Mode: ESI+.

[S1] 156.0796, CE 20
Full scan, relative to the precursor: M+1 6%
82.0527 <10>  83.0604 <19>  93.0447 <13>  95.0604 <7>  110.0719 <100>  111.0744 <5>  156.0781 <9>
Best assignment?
Tentatively histidine, NC(Cc1c[nH]cn1)C(=O)O or a related isomer (C6H9N3O2, [M+H]+). Class: Carboxylic acids and derivatives. Retention time: 13.7 min.
Peaks: 83.0604 C4H7N2+; 93.0447 C5H5N2+; 95.0604 C5H7N2+; 110.0719 C5H8N3+; 156.0781 precursor
Ranked candidates for C6H9N3O2 [M+H]+: histidine, NC(Cc1c[nH]cn1)C(=O)O: 0.30; 3-Imidazolyl-alanine, NC(Cc1ncc[nH]1)C(=O)O: 0.04; other: 0.66

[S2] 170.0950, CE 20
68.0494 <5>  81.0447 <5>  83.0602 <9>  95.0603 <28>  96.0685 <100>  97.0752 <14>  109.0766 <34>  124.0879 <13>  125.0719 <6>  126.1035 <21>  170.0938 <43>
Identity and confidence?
Ion C7H12N3O2+, likely [M+H]+ of C7H11N3O2; structure open. Class: Carboxylic acids and derivatives. Retention time: 13.4 min.
Peaks: 68.0494 C4H6N+; 81.0447 C4H5N2+; 83.0602 C4H7N2+; 95.0603 C5H7N2+; 97.0752 C5H9N2+; 109.0766 C6H9N2+; 124.0879 C6H10N3+; 125.0719 C6H9N2O+; 126.1035 C6H12N3+; 170.0938 precursor
Ranked candidates for C7H11N3O2 [M+H]+: 1-Methyl-L-histidine, Cn1cnc(CC(N)C(=O)O)c1: 0.30; 3-methylhistidine, Cn1cncc1CC(N)C(=O)O: 0.12; other: 0.58

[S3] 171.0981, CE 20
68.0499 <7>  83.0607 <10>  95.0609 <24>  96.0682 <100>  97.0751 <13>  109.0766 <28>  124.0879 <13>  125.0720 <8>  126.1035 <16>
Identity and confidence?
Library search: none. No formula scored well. Retention time: 13.6 min.

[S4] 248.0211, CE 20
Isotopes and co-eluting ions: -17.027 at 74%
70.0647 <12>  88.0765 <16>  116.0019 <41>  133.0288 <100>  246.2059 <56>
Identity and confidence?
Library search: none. No formula scored well. Small ions: 70.0647 C4H8N+. Retention time: 12.7 min.

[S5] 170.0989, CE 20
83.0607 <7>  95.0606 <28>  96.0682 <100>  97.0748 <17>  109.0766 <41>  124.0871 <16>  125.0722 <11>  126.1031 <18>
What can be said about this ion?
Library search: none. No formula scored well. Retention time: 13.7 min.

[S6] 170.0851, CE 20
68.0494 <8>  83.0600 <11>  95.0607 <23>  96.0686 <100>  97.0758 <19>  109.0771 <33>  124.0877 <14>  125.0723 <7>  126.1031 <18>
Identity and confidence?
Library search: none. No formula scored well. Retention time: 13.7 min.

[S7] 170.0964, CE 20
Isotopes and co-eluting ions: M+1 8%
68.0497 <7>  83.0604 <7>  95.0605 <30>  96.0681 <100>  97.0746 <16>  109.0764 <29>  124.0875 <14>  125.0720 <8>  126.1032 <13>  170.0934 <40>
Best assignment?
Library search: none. No formula scored well. Retention time: 12.9 min.

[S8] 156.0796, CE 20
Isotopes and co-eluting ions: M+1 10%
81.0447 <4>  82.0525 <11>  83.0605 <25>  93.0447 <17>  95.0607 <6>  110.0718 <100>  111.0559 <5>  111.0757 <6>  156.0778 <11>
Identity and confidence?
Tentatively histidine, NC(Cc1c[nH]cn1)C(=O)O or a related isomer (C6H9N3O2, [M+H]+). Retention time: 13.6 min.
Peaks: 81.0447 C4H5N2+; 83.0605 C4H7N2+; 93.0447 C5H5N2+; 95.0607 C5H7N2+; 110.0718 C5H8N3+; 111.0559 C5H7N2O+; 156.0778 precursor
Ranked candidates for C6H9N3O2 [M+H]+: histidine, NC(Cc1c[nH]cn1)C(=O)O: 0.30; 3-Imidazolyl-alanine, NC(Cc1ncc[nH]1)C(=O)O: 0.04; other: 0.66

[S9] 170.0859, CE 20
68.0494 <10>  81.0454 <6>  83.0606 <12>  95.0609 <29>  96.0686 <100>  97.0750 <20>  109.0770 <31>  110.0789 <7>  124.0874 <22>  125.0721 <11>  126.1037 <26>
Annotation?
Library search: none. No formula scored well. Small ions: 95.0609 C5H7N2+. Retention time: 13.6 min.

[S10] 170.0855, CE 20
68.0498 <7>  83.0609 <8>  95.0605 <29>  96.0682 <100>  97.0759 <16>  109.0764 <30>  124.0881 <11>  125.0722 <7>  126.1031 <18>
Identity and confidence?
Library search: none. No formula scored well. Retention time: 13.3 min.

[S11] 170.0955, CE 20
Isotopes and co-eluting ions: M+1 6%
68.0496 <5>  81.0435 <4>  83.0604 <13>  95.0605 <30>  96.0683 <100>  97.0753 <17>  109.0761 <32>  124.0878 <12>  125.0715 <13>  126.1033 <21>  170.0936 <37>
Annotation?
Ion C7H12N3O2+, likely [M+H]+ of C7H11N3O2; structure open. Class: Carboxylic acids and derivatives. Retention time: 12.9 min.
Peaks: 68.0496 C4H6N+; 81.0435 C4H5N2+; 83.0604 C4H7N2+; 95.0605 C5H7N2+; 97.0753 C5H9N2+; 109.0761 C6H9N2+; 124.0878 C6H10N3+; 125.0715 C6H9N2O+; 126.1033 C6H12N3+; 170.0936 precursor
Ranked candidates for C7H11N3O2 [M+H]+: 1-Methyl-L-histidine, Cn1cnc(CC(N)C(=O)O)c1: 0.30; 3-methylhistidine, Cn1cncc1CC(N)C(=O)O: 0.12; other: 0.58

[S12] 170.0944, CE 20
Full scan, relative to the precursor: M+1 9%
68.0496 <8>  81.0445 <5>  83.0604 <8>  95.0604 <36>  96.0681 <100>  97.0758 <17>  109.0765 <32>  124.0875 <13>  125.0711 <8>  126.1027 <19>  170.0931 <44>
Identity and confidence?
Ion C7H12N3O2+, likely [M+H]+ of C7H11N3O2; structure open. Retention time: 13.2 min.
Peaks: 68.0496 C4H6N+; 81.0445 C4H5N2+; 83.0604 C4H7N2+; 95.0604 C5H7N2+; 97.0758 C5H9N2+; 109.0765 C6H9N2+; 124.0875 C6H10N3+; 125.0711 C6H9N2O+; 126.1027 C6H12N3+; 170.0931 precursor
Ranked candidates for C7H11N3O2 [M+H]+: 1-Methyl-L-histidine, Cn1cnc(CC(N)C(=O)O)c1: 0.30; 3-methylhistidine, Cn1cncc1CC(N)C(=O)O: 0.12; other: 0.58

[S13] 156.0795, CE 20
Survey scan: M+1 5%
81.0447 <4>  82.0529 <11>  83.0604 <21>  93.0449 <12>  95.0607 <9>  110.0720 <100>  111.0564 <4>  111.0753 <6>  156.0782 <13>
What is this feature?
Tentatively histidine, NC(Cc1c[nH]cn1)C(=O)O or a related isomer (C6H9N3O2, [M+H]+). Retention time: 13.2 min.
Peaks: 81.0447 C4H5N2+; 83.0604 C4H7N2+; 93.0449 C5H5N2+; 95.0607 C5H7N2+; 110.0720 C5H8N3+; 111.0564 C5H7N2O+; 156.0782 precursor
Ranked candidates for C6H9N3O2 [M+H]+: histidine, NC(Cc1c[nH]cn1)C(=O)O: 0.30; 3-Imidazolyl-alanine, NC(Cc1ncc[nH]1)C(=O)O: 0.04; other: 0.66

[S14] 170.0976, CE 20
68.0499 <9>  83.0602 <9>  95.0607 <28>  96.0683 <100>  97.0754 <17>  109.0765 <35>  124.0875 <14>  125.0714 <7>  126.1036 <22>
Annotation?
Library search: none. No formula scored well. Retention time: 13.2 min.

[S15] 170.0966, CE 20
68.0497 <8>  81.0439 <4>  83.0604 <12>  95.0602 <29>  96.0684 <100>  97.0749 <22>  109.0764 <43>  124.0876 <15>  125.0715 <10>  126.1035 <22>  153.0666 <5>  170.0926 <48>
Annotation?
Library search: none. No formula scored well. Retention time: 13.5 min.

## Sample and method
Organism: Homo sapiens
MS platform: Bruker Impact II QqTOF
Preparation in this study: Serum extracted with methanol and methyl tert-butyl ether, polar phase reconstituted in acetonitrile/water; HILIC (SeQuant ZIC-pHILIC) LC-MS/MS on Bruker Impact II QqTOF, data-dependent acquisition, positive mode.
Sample metadata: clinical group: decompensated NAFLD-related cirrhosis; method: HILIC; SeQuant ZIC-pHILIC Column; Bruker Impact II QqTOF; material: serum; chromatography: HILIC; SeQuant ZIC-pHILIC Column
Dataset: Cirrhosis-related metabolomics study
Accession: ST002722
